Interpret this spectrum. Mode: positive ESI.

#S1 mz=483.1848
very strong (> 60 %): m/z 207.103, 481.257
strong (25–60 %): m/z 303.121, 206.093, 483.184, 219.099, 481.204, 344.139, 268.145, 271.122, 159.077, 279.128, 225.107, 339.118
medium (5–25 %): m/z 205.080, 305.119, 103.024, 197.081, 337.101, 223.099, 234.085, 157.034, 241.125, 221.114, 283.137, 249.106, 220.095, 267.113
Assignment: Losses from the precursor: C6H12O6 to 303.121, C12H20O10 to 159.077. Elutes at 2.7 min.

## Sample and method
Sample origin: Homo sapiens
Instrument: maXis
Sample: clinical group: deceased; method: reverse phase C18, positive ESI, maXis II; treatment: decomposition of donor body outdoors; material: skin swab; extract: 80% methanol
Project: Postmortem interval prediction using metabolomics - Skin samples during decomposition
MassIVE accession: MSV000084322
